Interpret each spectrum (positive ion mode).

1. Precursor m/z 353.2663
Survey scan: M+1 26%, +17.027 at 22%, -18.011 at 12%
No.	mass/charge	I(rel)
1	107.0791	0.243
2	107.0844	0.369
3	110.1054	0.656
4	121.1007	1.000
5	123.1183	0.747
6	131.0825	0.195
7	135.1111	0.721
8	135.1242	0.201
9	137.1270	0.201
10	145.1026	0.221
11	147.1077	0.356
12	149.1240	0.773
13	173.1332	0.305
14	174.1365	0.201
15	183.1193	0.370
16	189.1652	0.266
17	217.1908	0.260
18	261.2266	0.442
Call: Ion formula C21H37O4+; adduct and structure open. This scan alone may not settle the call. Some main peaks are unassigned, so the spectrum may be mixed. RT 2.0 min. Collision energy 20.

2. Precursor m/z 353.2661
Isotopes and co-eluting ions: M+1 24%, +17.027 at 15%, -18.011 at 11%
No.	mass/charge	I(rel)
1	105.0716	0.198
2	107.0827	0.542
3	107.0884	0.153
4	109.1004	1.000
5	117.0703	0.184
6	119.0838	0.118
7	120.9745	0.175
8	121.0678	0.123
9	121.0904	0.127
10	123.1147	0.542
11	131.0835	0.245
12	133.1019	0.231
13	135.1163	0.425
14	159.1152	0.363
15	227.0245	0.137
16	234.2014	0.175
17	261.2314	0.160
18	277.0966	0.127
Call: Best ion formula, uncertain: C21H37O4+. RT 2.0 min. Collision energy 20.
Annotated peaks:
105.0716 C8H9+
109.1004 C8H13+
117.0703 C9H9+
119.0838 C9H11+
133.1019 C10H13+
135.1163 C10H15+
159.1152 C12H15+ (C9H22O4 lost)

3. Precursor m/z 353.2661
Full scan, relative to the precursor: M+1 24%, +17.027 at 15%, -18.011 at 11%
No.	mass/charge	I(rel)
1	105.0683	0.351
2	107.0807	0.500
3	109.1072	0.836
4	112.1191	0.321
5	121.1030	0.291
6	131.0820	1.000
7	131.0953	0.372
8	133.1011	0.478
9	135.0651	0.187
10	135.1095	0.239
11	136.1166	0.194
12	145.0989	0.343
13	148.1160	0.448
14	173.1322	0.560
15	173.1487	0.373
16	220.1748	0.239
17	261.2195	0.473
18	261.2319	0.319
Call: Ion formula C21H37O4+; adduct and structure open. This scan alone may not settle the call. Some main peaks are unassigned, so the spectrum may be mixed. RT 2.0 min. Collision energy 20.

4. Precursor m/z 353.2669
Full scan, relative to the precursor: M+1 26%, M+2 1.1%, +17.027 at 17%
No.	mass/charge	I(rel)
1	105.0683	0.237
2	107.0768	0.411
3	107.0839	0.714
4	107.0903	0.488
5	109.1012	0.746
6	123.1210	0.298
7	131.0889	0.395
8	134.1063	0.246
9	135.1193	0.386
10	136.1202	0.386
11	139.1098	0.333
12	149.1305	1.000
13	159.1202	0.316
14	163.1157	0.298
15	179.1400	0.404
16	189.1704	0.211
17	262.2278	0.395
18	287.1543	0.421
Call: Ion formula C21H37O4+; adduct and structure open. This scan alone may not settle the call. Some main peaks are unassigned, so the spectrum may be mixed. RT 2.0 min. Collision energy 20.

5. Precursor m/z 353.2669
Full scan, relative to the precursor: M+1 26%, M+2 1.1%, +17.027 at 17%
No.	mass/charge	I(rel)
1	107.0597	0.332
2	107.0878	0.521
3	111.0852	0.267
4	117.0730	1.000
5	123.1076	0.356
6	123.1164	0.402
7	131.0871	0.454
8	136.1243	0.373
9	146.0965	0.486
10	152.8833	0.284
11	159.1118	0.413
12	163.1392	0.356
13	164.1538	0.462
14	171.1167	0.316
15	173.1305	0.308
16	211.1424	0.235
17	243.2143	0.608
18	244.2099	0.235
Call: Ion formula C21H37O4+; adduct and structure open. This scan alone may not settle the call. Some main peaks are unassigned, so the spectrum may be mixed. RT 2.0 min. Collision energy 20.

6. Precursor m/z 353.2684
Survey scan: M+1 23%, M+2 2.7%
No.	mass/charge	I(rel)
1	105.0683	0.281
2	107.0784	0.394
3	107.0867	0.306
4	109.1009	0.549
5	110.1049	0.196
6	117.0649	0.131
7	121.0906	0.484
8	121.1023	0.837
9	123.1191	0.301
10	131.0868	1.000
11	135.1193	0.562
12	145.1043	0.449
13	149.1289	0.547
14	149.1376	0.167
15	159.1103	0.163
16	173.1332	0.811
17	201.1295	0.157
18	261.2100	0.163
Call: Best ion formula, uncertain: C21H37O4+. Some main peaks are unassigned, so the spectrum may be mixed. RT 2.0 min. Collision energy 20.

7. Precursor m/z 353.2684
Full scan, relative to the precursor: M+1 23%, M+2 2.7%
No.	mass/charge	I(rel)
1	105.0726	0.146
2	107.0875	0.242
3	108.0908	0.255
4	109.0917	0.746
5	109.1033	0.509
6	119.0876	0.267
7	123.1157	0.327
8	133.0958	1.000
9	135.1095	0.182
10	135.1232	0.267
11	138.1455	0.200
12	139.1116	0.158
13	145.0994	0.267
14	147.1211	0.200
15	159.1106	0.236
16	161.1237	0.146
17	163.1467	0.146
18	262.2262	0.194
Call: Ion formula C21H37O4+; adduct and structure open. This scan alone may not settle the call. Some main peaks are unassigned, so the spectrum may be mixed. RT 2.0 min. Collision energy 20.

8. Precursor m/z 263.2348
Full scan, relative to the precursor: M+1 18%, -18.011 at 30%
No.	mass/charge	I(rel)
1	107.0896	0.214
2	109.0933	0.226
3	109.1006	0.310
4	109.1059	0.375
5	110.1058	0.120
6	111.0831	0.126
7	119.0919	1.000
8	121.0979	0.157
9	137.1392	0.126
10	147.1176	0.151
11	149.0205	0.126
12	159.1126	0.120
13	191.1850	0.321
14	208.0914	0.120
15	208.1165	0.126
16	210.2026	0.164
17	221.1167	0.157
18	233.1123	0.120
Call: Best ion formula, uncertain: C18H31O+. Possibly formed in the source. Some main peaks are unassigned, so the spectrum may be mixed. RT 2.3 min. Collision energy 20.

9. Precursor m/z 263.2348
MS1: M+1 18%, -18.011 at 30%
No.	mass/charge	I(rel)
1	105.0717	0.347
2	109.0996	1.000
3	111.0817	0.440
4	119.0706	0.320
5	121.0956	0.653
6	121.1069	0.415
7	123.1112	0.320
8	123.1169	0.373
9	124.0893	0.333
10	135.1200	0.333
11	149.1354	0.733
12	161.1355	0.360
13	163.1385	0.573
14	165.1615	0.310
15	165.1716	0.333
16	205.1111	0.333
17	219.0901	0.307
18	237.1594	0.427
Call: Best ion formula, uncertain: C18H31O+. Possibly formed in the source. Some main peaks are unassigned, so the spectrum may be mixed. RT 2.3 min. Collision energy 20.

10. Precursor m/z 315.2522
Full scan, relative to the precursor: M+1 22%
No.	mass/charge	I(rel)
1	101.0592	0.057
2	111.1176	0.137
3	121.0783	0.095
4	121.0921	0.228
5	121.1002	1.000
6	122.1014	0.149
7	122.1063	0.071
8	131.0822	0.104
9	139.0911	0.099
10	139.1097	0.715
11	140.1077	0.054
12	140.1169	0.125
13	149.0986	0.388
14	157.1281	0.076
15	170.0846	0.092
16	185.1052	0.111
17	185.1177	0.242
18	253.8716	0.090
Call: Ion formula C18H35O4+; adduct and structure open. This scan alone may not settle the call. Some main peaks are unassigned, so the spectrum may be mixed. RT 2.3 min. Collision energy 20.

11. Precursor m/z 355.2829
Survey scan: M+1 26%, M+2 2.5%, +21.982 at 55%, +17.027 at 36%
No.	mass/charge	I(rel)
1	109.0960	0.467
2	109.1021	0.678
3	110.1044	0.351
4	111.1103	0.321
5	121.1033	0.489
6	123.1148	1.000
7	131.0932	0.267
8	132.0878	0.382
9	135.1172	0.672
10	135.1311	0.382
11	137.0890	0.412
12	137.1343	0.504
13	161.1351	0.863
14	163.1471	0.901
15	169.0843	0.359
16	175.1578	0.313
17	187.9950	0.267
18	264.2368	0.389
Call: Best ion formula, uncertain: C21H39O4+. This scan alone may not settle the call. Some main peaks are unassigned, so the spectrum may be mixed. RT 2.3 min. Collision energy 20.

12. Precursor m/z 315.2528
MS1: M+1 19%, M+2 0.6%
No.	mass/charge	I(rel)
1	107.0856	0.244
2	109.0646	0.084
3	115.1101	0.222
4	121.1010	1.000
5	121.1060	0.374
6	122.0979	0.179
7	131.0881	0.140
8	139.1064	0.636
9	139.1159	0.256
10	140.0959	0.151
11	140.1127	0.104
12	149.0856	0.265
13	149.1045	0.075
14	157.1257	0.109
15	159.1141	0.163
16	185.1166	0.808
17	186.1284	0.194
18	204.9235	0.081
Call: Tentatively Dibutyl sebacate, CCCCOC(=O)CCCCCCCCC(=O)OCCCC or a related isomer (C18H34O4, [M+H]+). Some main peaks are unassigned, so the spectrum may be mixed. RT 2.3 min. Collision energy 20.

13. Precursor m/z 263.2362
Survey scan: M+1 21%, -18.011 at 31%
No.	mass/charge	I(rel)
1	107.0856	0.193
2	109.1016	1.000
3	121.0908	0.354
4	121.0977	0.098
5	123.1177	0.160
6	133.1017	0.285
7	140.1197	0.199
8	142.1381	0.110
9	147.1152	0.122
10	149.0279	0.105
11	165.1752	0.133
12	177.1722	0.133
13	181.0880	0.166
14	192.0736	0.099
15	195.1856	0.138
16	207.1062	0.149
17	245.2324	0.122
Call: Best ion formula, uncertain: C18H31O+. RT 2.3 min. Collision energy 20.
Candidates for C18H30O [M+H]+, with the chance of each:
CCCCC1=CCCC2(C)CCC3CC12OC3(C)C (11%)
C=C1CCCC2C1(C)CCC(C)C2(C)CCC(C)=O (5%)
other (84%)
Annotated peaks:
107.0856 C8H11+ (C10H20O lost)
109.1016 C8H13+ (C10H18O lost)
123.1177 C9H15+ (C9H16O lost)
133.1017 C10H13+ (C8H18O lost)
147.1152 C11H15+ (C7H16O lost)

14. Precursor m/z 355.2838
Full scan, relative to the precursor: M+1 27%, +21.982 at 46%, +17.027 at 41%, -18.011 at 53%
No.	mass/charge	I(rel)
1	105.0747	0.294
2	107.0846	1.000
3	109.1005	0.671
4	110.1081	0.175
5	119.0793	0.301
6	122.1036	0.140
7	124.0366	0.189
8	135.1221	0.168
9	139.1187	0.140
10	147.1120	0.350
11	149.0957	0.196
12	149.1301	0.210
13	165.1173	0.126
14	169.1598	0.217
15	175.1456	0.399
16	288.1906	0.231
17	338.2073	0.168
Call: Best ion formula, uncertain: C21H39O4+. Some main peaks are unassigned, so the spectrum may be mixed. RT 2.3 min. Collision energy 20.

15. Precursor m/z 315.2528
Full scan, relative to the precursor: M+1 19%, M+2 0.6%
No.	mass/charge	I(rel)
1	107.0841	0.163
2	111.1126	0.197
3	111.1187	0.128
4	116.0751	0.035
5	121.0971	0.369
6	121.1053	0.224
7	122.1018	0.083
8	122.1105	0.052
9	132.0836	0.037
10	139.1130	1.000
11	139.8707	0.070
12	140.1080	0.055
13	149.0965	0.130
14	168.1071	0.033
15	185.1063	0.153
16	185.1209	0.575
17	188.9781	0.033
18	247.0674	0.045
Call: [M+H]+ of C18H34O4; best candidate, uncertain: Dibutyl sebacate, CCCCOC(=O)CCCCCCCCC(=O)OCCCC. Some main peaks are unassigned, so the spectrum may be mixed. RT 2.3 min. Collision energy 20.

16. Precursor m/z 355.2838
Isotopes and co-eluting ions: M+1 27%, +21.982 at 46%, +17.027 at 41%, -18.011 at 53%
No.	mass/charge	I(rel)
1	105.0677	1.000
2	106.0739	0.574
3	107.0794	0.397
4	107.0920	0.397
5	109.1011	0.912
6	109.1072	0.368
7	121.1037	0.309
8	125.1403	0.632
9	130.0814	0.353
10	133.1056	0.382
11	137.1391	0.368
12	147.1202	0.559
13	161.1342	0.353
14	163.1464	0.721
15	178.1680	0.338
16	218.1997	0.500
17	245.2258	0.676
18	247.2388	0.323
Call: Best ion formula, uncertain: C21H39O4+. This scan alone may not settle the call. Some main peaks are unassigned, so the spectrum may be mixed. RT 2.3 min. Collision energy 20.

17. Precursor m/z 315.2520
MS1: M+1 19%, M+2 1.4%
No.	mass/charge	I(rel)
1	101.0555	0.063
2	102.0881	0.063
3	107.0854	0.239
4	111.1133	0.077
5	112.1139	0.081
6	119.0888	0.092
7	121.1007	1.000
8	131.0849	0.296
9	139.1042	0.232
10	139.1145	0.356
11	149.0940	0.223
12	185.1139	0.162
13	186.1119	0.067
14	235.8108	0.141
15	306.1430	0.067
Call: [M+H]+ of C18H34O4; best candidate, uncertain: Dibutyl sebacate, CCCCOC(=O)CCCCCCCCC(=O)OCCCC. This scan alone may not settle the call. RT 2.3 min. Collision energy 20.
Candidates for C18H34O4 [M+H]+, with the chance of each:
Dibutyl sebacate, CCCCOC(=O)CCCCCCCCC(=O)OCCCC (51%)
10-octoxy-10-oxodecanoic acid, CCCCCCCCOC(=O)CCCCCCCCC(=O)O (5%)
bis(2-methylpropyl) decanedioate, CC(C)COC(=O)CCCCCCCCC(=O)OCC(C)C (4%)
other (40%)
Annotated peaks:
107.0854 C8H11+
121.1007 C9H13+ (C9H22O4 lost)
131.0849 C10H11+ (C8H24O4 lost)

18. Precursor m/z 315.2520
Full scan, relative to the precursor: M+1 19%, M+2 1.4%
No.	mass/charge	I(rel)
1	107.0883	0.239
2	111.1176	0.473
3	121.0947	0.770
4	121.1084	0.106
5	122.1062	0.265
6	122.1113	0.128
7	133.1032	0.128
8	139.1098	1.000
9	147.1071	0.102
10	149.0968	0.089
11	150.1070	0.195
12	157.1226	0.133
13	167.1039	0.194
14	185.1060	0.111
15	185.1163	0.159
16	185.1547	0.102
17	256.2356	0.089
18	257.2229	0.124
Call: Ion formula C18H35O4+; adduct and structure open. Some main peaks are unassigned, so the spectrum may be mixed. RT 2.3 min. Collision energy 20.

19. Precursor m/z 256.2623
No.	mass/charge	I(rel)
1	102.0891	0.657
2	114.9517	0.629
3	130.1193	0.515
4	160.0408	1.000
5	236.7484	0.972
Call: Best ion formula, uncertain: C16H34NO+. This scan alone may not settle the call. Some main peaks are unassigned, so the spectrum may be mixed. RT 2.3 min. Collision energy 20.

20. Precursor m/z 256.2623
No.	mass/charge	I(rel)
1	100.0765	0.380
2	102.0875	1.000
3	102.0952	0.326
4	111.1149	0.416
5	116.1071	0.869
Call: Best ion formula, uncertain: C16H34NO+. This scan alone may not settle the call. RT 2.3 min. Collision energy 20.

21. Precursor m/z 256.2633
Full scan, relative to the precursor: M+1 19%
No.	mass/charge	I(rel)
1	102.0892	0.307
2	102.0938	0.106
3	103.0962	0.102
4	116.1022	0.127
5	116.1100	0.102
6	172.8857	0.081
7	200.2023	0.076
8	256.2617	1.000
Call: Best ion formula, uncertain: C16H34NO+. This scan alone may not settle the call. RT 2.3 min. Collision energy 20.

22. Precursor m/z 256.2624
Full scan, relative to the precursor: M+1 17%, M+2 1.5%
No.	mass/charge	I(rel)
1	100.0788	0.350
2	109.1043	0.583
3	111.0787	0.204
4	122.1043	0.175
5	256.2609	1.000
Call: Best ion formula, uncertain: C16H34NO+. RT 2.4 min. Collision energy 20.

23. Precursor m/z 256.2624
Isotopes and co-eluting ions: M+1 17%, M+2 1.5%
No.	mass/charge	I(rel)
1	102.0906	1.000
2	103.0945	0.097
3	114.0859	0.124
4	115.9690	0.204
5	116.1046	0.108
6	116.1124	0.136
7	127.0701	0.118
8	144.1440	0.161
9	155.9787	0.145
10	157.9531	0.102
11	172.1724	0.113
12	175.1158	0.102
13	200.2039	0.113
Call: Ranked ion formulas (unconfirmed): C16H34NO+ 0.09. RT 2.4 min. Collision energy 20.

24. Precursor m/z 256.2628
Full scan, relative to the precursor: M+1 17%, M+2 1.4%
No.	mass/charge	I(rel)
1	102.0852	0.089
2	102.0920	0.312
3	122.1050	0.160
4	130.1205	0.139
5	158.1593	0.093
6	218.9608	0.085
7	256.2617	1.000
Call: Best ion formula, uncertain: C16H34NO+. RT 2.4 min. Collision energy 20.

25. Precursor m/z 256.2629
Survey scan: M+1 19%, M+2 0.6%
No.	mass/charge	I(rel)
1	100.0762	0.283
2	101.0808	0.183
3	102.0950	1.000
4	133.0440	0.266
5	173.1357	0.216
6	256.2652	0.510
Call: Best ion formula, uncertain: C16H34NO+. This scan alone may not settle the call. Some main peaks are unassigned, so the spectrum may be mixed. RT 2.4 min. Collision energy 20.

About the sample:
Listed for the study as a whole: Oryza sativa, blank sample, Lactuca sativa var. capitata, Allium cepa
Mass spectrometer: Waters Xevo G2 Q-Tof
This injection: tissue: leaf, stem; growth med: soil (Bonsol II, promix and vermiculite); cultivar: Early income
Study: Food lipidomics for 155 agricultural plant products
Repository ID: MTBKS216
